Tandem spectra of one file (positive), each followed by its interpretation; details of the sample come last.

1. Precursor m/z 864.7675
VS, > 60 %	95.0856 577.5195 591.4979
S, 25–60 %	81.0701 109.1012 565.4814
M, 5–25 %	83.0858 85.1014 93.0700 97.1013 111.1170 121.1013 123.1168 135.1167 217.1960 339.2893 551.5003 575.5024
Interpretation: Ion formula probably C53H102NO7+. tR 1294 s.
Assigned peaks: m/z 81.0701 C6H9+ | m/z 83.0858 C6H11+ | m/z 85.1014 C6H13+ | m/z 93.0700 C7H9+ | m/z 95.0856 C7H11+ | m/z 97.1013 C7H13+ | m/z 109.1012 C8H13+ | m/z 111.1170 C8H15+ | m/z 121.1013 C9H13+ | m/z 123.1168 C9H15+ | m/z 135.1167 C10H15+ | m/z 217.1960 C16H25+ | m/z 339.2893 C21H39O3+ | m/z 565.4814 C35H65O5+ | m/z 575.5024 C37H67O4+ | m/z 577.5195 C37H69O4+ | m/z 591.4979 C37H67O5+

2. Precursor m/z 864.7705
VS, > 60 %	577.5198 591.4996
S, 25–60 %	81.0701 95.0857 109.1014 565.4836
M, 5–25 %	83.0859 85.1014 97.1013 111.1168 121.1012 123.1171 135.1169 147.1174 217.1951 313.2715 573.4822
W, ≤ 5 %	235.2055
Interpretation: Ion formula probably C53H102NO7+. tR 1295 s.
Assigned peaks: m/z 81.0701 C6H9+ | m/z 83.0859 C6H11+ | m/z 85.1014 C6H13+ | m/z 95.0857 C7H11+ | m/z 97.1013 C7H13+ | m/z 109.1014 C8H13+ | m/z 111.1168 C8H15+ | m/z 121.1012 C9H13+ | m/z 123.1171 C9H15+ | m/z 135.1169 C10H15+ | m/z 147.1174 C11H15+ | m/z 217.1951 C16H25+ | m/z 235.2055 C16H27O+ | m/z 565.4836 C35H65O5+ | m/z 577.5198 C37H69O4+ | m/z 591.4996 C37H67O5+

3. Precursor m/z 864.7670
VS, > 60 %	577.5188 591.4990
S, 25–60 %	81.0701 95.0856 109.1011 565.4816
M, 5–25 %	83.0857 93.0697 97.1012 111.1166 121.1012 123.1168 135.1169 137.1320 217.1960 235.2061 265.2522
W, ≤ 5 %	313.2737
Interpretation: Ion formula probably C53H102NO7+. tR 1295 s.
Assigned peaks: m/z 81.0701 C6H9+ | m/z 83.0857 C6H11+ | m/z 93.0697 C7H9+ | m/z 95.0856 C7H11+ | m/z 97.1012 C7H13+ | m/z 109.1011 C8H13+ | m/z 111.1166 C8H15+ | m/z 121.1012 C9H13+ | m/z 123.1168 C9H15+ | m/z 135.1169 C10H15+ | m/z 137.1320 C10H17+ | m/z 217.1960 C16H25+ | m/z 235.2061 C16H27O+ | m/z 265.2522 C18H33O+ | m/z 313.2737 C19H37O3+ | m/z 565.4816 C35H65O5+ | m/z 577.5188 C37H69O4+ | m/z 591.4990 C37H67O5+

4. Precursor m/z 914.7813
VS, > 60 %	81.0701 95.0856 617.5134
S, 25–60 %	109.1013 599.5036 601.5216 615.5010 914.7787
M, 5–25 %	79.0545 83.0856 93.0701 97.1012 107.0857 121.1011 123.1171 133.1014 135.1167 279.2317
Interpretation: Ion formula probably C57H104NO7+. tR 1297 s.
Assigned peaks: m/z 79.0545 C6H7+ | m/z 81.0701 C6H9+ | m/z 83.0856 C6H11+ | m/z 93.0701 C7H9+ | m/z 95.0856 C7H11+ | m/z 97.1012 C7H13+ | m/z 107.0857 C8H11+ | m/z 109.1013 C8H13+ | m/z 121.1011 C9H13+ | m/z 123.1171 C9H15+ | m/z 133.1014 C10H13+ | m/z 135.1167 C10H15+ | m/z 279.2317 C18H31O2+ | m/z 599.5036 C39H67O4+ | m/z 601.5216 C39H69O4+ | m/z 615.5010 C39H67O5+ | m/z 617.5134 C39H69O5+ | m/z 914.7787 precursor

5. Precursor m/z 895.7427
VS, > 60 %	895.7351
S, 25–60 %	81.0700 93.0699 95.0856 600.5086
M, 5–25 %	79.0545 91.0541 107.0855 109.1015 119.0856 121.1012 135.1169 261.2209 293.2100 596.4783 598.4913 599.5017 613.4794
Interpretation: Ion formula probably C55H100NaO7+. tR 1300 s.
Assigned peaks: m/z 79.0545 C6H7+ | m/z 81.0700 C6H9+ | m/z 91.0541 C7H7+ | m/z 93.0699 C7H9+ | m/z 95.0856 C7H11+ | m/z 107.0855 C8H11+ | m/z 109.1015 C8H13+ | m/z 119.0856 C9H11+ | m/z 121.1012 C9H13+ | m/z 135.1169 C10H15+ | m/z 261.2209 C18H29O+ | m/z 596.4783 C37H65NaO4+• | m/z 598.4913 C37H67NaO4+• | m/z 613.4794 C37H66NaO5+ | m/z 895.7351 precursor

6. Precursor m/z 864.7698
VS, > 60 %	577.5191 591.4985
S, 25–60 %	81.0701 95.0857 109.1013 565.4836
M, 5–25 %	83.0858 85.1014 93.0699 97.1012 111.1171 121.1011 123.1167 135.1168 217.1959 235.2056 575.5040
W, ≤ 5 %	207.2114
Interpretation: Ion formula probably C53H102NO7+. tR 1300 s.
Assigned peaks: m/z 81.0701 C6H9+ | m/z 83.0858 C6H11+ | m/z 85.1014 C6H13+ | m/z 93.0699 C7H9+ | m/z 95.0857 C7H11+ | m/z 97.1012 C7H13+ | m/z 109.1013 C8H13+ | m/z 111.1171 C8H15+ | m/z 121.1011 C9H13+ | m/z 123.1167 C9H15+ | m/z 135.1168 C10H15+ | m/z 207.2114 C15H27+ | m/z 217.1959 C16H25+ | m/z 235.2056 C16H27O+ | m/z 565.4836 C35H65O5+ | m/z 575.5040 C37H67O4+ | m/z 577.5191 C37H69O4+ | m/z 591.4985 C37H67O5+

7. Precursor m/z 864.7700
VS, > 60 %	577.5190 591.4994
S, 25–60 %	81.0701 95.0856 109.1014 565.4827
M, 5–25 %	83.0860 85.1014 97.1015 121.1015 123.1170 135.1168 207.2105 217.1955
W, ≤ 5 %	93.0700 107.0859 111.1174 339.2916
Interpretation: Ion formula probably C53H102NO7+. tR 1301 s.
Assigned peaks: m/z 81.0701 C6H9+ | m/z 83.0860 C6H11+ | m/z 85.1014 C6H13+ | m/z 93.0700 C7H9+ | m/z 95.0856 C7H11+ | m/z 97.1015 C7H13+ | m/z 109.1014 C8H13+ | m/z 121.1015 C9H13+ | m/z 123.1170 C9H15+ | m/z 135.1168 C10H15+ | m/z 207.2105 C15H27+ | m/z 217.1955 C16H25+ | m/z 565.4827 C35H65O5+ | m/z 577.5190 C37H69O4+ | m/z 591.4994 C37H67O5+

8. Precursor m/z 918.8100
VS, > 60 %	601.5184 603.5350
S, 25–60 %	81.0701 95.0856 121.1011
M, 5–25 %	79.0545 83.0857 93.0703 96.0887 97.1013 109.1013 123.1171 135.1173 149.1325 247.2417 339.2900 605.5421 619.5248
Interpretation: Ion formula probably C57H108NO7+. tR 1302 s.
Assigned peaks: m/z 79.0545 C6H7+ | m/z 81.0701 C6H9+ | m/z 83.0857 C6H11+ | m/z 93.0703 C7H9+ | m/z 95.0856 C7H11+ | m/z 97.1013 C7H13+ | m/z 109.1013 C8H13+ | m/z 121.1011 C9H13+ | m/z 123.1171 C9H15+ | m/z 135.1173 C10H15+ | m/z 149.1325 C11H17+ | m/z 247.2417 C18H31+ | m/z 339.2900 C21H39O3+ | m/z 601.5184 C39H69O4+ | m/z 603.5350 C39H71O4+

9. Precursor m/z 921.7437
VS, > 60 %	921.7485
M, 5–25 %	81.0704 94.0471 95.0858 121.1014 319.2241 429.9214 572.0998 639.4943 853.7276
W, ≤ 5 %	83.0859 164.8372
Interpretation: Ion formula probably C57H100NaO7+. tR 1303 s.

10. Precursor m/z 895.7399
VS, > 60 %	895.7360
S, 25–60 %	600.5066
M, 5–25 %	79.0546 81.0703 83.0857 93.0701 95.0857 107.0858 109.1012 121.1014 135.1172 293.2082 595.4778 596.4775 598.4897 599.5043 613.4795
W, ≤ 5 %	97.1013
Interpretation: Ion formula probably C55H100NaO7+. tR 1303 s.
Assigned peaks: m/z 79.0546 C6H7+ | m/z 81.0703 C6H9+ | m/z 83.0857 C6H11+ | m/z 93.0701 C7H9+ | m/z 95.0857 C7H11+ | m/z 97.1013 C7H13+ | m/z 107.0858 C8H11+ | m/z 109.1012 C8H13+ | m/z 121.1014 C9H13+ | m/z 135.1172 C10H15+ | m/z 293.2082 C16H30NaO3+ | m/z 596.4775 C37H65NaO4+• | m/z 613.4795 C37H66NaO5+ | m/z 895.7360 precursor

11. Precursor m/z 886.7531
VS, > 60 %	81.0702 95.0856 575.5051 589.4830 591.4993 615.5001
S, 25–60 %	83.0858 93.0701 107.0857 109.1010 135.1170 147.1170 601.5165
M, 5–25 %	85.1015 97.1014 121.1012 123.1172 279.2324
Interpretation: Fragments with one fitting formula: 147.1170 C11H15+, 135.1170 C10H15+, 123.1172 C9H15+, 121.1012 C9H13+, 109.1010 C8H13+, 107.0857 C8H11+, 97.1014 C7H13+, 95.0856 C7H11+, 93.0701 C7H9+, 85.1015 C6H13+, 83.0858 C6H11+, 81.0702 C6H9+. No formula scored well. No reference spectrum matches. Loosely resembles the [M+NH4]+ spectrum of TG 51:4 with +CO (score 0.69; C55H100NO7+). tR 1305 s.

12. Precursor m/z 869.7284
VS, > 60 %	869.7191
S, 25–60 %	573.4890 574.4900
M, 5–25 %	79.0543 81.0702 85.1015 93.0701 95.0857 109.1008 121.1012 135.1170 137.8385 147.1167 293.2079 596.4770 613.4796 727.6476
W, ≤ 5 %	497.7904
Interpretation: Ion formula probably C55H97O7+. This ion alone may not settle the call. Estimated probability 0.55. tR 1307 s.
Assigned peaks: m/z 79.0543 C6H7+ | m/z 81.0702 C6H9+ | m/z 85.1015 C6H13+ | m/z 93.0701 C7H9+ | m/z 95.0857 C7H11+ | m/z 109.1008 C8H13+ | m/z 121.1012 C9H13+ | m/z 135.1170 C10H15+ | m/z 147.1167 C11H15+ | m/z 573.4890 C37H65O4+ | m/z 727.6476 C44H87O7+ | m/z 869.7191 precursor

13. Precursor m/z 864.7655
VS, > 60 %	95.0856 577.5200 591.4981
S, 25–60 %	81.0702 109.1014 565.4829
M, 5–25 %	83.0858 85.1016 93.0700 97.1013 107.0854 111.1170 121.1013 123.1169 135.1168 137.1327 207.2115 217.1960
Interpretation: Ion formula probably C53H102NO7+. tR 1307 s.
Assigned peaks: m/z 81.0702 C6H9+ | m/z 83.0858 C6H11+ | m/z 85.1016 C6H13+ | m/z 93.0700 C7H9+ | m/z 95.0856 C7H11+ | m/z 97.1013 C7H13+ | m/z 107.0854 C8H11+ | m/z 109.1014 C8H13+ | m/z 111.1170 C8H15+ | m/z 121.1013 C9H13+ | m/z 123.1169 C9H15+ | m/z 135.1168 C10H15+ | m/z 137.1327 C10H17+ | m/z 207.2115 C15H27+ | m/z 217.1960 C16H25+ | m/z 565.4829 C35H65O5+ | m/z 577.5200 C37H69O4+ | m/z 591.4981 C37H67O5+

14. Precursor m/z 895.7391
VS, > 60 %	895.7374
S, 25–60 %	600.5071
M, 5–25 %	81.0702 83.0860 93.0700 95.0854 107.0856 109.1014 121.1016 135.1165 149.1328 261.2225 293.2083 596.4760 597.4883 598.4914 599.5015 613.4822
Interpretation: Ion formula probably C55H100NaO7+. tR 1307 s.
Assigned peaks: m/z 81.0702 C6H9+ | m/z 83.0860 C6H11+ | m/z 93.0700 C7H9+ | m/z 95.0854 C7H11+ | m/z 107.0856 C8H11+ | m/z 109.1014 C8H13+ | m/z 121.1016 C9H13+ | m/z 135.1165 C10H15+ | m/z 149.1328 C11H17+ | m/z 261.2225 C18H29O+ | m/z 293.2083 C16H30NaO3+ | m/z 596.4760 C37H65NaO4+• | m/z 598.4914 C37H67NaO4+• | m/z 895.7374 precursor

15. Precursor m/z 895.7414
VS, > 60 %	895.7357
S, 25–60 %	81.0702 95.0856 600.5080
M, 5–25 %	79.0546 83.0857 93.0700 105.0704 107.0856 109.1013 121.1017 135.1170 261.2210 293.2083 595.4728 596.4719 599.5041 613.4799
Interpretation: Ion formula probably C55H100NaO7+. tR 1309 s.
Assigned peaks: m/z 79.0546 C6H7+ | m/z 81.0702 C6H9+ | m/z 83.0857 C6H11+ | m/z 93.0700 C7H9+ | m/z 95.0856 C7H11+ | m/z 105.0704 C8H9+ | m/z 107.0856 C8H11+ | m/z 109.1013 C8H13+ | m/z 121.1017 C9H13+ | m/z 135.1170 C10H15+ | m/z 261.2210 C18H29O+ | m/z 293.2083 C16H30NaO3+ | m/z 595.4728 C37H64NaO4+ | m/z 613.4799 C37H66NaO5+ | m/z 895.7357 precursor

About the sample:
Source: Fusarium culmorum
MS platform: Q-Exactive
Study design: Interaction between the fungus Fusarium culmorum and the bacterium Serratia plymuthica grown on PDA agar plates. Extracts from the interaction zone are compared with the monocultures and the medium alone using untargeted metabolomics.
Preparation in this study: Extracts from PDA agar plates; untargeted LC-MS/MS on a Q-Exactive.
Treatment: monoculture
Medium: PDA agar
Study: Fusarium - Serratia Interaction
Repository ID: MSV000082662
